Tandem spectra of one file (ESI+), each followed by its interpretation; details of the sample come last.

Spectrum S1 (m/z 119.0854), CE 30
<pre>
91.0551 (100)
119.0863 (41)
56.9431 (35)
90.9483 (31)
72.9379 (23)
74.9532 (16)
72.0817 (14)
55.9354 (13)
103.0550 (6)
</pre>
Composition C9H11+; not identified further. May be an in-source fragment. The spectrum may be mixed. Retention time: 1604 s.

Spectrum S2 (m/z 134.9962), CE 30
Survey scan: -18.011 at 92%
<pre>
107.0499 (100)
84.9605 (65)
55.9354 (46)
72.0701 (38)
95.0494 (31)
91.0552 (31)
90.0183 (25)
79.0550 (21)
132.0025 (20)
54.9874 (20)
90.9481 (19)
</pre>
Not annotated. Retention time: 1602 s.

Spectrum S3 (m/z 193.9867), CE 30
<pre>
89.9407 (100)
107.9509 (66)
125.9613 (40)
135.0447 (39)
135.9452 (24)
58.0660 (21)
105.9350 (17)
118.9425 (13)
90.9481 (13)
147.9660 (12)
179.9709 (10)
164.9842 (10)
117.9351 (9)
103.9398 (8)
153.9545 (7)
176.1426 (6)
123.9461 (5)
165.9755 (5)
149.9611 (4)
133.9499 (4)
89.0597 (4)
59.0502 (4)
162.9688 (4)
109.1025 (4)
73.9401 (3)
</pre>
Reads as inorganic or metal-containing ion. Retention time: 1602 s.

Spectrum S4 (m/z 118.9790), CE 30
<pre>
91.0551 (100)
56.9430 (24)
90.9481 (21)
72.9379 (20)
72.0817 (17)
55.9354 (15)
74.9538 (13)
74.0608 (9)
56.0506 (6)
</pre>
Reads as inorganic or metal-containing ion. Retention time: 1604 s.

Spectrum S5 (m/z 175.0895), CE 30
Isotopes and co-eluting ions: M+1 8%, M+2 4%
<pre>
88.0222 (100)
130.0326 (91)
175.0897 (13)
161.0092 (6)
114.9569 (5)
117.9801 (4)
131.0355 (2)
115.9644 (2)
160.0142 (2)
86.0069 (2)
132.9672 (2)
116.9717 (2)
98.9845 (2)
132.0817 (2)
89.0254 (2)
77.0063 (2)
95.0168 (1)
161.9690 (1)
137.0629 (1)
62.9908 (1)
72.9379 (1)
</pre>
C7H15N2OS+; most likely C7H14N2OS as [M+H]+. No structure assigned. Retention time: 1604 s.
Peak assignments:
  175.0897 precursor
  130.0326 C5H8NOS+ loss of C2H7N
  88.0222 C3H6NS+ loss of C4H9NO
Possible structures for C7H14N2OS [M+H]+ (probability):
  N,N-dimethylmorpholine-4-carbothioamide, CN(C)C(=S)N1CCOCC1 36%
  other 64%

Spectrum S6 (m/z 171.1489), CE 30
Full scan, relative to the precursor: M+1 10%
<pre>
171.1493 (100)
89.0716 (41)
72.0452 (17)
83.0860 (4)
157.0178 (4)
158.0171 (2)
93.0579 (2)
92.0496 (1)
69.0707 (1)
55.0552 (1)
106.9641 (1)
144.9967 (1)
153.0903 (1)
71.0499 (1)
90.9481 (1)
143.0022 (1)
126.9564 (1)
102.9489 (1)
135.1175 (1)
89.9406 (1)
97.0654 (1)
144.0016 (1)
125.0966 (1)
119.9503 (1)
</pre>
Tentatively 3-Cyclohexyl-1,1-dimethylurea, CN(C)C(=O)NC1CCCCC1 (C9H18N2O, [M+H]+). Retention time: 1605 s.
Peak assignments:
  171.1493 precursor
  89.0716 C3H9N2O+ loss of C6H10
  83.0860 C6H11+ loss of C3H8N2O
  72.0452 C3H6NO+ loss of C6H13N
Possible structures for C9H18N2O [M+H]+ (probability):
  3-Cyclohexyl-1,1-dimethylurea, CN(C)C(=O)NC1CCCCC1 65%
  other 35%

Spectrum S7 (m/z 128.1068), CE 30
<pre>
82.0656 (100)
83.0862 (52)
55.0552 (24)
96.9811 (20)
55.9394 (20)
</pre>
C7H14NO+; most likely C7H13NO as [M+H]+. No structure assigned. Retention time: 1605 s.
Peak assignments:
  83.0862 C6H11+ loss of CH3NO
  82.0656 C5H8N+ loss of C2H6O
  55.0552 C4H7+ loss of C3H7NO
Possible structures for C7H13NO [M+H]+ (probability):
  N-Cyclohexylformamide, O=CNC1CCCCC1 36%
  Cyclohexanecarboxamide, NC(=O)C1CCCCC1 9%
  3-hydroxy-2,3-dimethylpentanenitrile, CCC(C)(O)C(C)C#N 3%
  other 52%

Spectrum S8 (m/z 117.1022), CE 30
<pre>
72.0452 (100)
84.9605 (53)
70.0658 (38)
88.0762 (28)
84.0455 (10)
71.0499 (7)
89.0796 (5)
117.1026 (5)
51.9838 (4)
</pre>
C5H13N2O+; most likely C5H12N2O as [M+H]+. No structure assigned. The spectrum may be mixed. Retention time: 1603 s.
Peak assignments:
  117.1026 precursor
  88.0762 C4H10NO+ loss of CH3N
  72.0452 C3H6NO+ loss of C2H7N
  71.0499 C4H7O+ loss of CH6N2
  70.0658 C4H8N+ loss of CH5NO
Possible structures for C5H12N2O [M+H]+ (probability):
  Tetramethylurea, CN(C)C(=O)N(C)C 56%
  other 44%

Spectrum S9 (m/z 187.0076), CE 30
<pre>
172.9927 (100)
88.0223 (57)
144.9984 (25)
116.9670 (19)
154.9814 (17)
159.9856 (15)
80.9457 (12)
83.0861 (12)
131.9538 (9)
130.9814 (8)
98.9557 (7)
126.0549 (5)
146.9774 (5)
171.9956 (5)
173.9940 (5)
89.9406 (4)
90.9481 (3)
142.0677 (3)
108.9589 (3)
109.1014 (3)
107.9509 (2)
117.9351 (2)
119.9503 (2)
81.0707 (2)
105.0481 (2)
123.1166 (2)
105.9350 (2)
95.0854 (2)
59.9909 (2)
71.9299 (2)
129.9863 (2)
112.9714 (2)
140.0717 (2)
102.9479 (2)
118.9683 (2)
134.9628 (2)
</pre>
Losses from the precursor: CH4O to 154.9814, C2H2O to 144.9984. Retention time: 1605 s.

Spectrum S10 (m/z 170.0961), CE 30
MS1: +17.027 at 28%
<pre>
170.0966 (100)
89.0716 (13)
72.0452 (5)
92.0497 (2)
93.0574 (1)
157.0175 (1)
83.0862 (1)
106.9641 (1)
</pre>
Composition C12H12N+; not identified further. Retention time: 1605 s.

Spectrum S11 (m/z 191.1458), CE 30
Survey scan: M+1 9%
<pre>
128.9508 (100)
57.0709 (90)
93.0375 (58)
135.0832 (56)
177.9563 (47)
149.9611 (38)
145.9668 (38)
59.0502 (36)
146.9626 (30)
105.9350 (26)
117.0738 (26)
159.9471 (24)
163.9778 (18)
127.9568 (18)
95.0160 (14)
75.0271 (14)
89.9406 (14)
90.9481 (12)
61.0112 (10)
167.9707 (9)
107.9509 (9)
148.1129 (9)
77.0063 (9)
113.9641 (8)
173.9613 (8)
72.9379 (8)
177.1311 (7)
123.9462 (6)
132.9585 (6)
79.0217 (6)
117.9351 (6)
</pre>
Losses from the precursor: C4H8 to 135.0832. Retention time: 1605 s.

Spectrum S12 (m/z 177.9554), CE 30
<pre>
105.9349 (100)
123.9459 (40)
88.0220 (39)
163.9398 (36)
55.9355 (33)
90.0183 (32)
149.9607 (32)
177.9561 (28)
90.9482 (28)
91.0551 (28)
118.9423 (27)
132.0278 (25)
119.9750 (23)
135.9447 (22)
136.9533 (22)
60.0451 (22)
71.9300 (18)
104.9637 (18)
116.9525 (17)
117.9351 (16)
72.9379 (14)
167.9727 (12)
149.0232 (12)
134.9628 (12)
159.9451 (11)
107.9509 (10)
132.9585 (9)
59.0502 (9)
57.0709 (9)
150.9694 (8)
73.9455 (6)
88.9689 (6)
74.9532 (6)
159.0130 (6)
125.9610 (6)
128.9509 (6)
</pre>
Reads as inorganic or metal-containing ion. Retention time: 1602 s.

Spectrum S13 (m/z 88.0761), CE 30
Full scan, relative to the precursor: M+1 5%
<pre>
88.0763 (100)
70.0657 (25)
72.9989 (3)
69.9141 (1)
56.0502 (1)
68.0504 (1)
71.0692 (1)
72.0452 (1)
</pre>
Composition C4H10NO+; not identified further. Retention time: 1603 s.
Peak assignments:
  88.0763 precursor
  70.0657 C4H8N+ loss of H2O
  56.0502 C3H6N+ loss of CH4O
Possible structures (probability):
  Diethanolamine, OCCNCCO as [M+H-H2O]+ 28%
  1,2-dimethylaziridin-2-ol, CN1CC1(C)O as [M+H]+ 5%
  2-(1-Aziridinyl)ethanol, OCCN1CC1 as [M+H]+ 4%
  other 63%

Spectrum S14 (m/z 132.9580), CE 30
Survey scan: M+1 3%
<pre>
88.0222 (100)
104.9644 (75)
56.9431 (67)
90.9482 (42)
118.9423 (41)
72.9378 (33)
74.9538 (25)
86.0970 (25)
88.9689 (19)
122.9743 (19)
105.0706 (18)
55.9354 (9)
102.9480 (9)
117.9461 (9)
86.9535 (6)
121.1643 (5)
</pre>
Reads as inorganic or metal-containing ion. Retention time: 1605 s.

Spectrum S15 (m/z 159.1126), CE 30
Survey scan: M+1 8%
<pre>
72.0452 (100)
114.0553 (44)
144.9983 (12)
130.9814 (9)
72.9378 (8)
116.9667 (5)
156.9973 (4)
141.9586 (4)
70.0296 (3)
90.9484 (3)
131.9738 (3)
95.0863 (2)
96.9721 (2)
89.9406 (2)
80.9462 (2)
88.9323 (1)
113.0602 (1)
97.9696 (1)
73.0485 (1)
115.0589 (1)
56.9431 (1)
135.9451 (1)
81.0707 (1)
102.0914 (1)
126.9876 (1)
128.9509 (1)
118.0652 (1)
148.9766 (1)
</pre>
Tentatively N,N-dimethylmorpholine-4-carboxamide, CN(C)C(=O)N1CCOCC1 or a related isomer (C7H14N2O2, [M+H]+). Retention time: 1605 s.
Peak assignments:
  114.0553 C5H8NO2+ loss of C2H7N
  72.0452 C3H6NO+ loss of C4H9NO
Possible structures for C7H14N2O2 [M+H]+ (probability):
  N,N-dimethylmorpholine-4-carboxamide, CN(C)C(=O)N1CCOCC1 48%
  other 52%

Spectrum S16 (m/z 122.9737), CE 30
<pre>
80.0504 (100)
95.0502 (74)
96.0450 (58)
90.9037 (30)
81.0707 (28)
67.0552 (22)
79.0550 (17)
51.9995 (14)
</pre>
No annotation. Retention time: 1603 s.

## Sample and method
Organism or sample type: Homo sapiens
Acquired on: Agilent 6545 QTOF
Material: breast cancer cells
Strain: MDA-MB-231
Extract: 80% methanol
Genotype: KDM2B knockdown (shKDM2B)
Run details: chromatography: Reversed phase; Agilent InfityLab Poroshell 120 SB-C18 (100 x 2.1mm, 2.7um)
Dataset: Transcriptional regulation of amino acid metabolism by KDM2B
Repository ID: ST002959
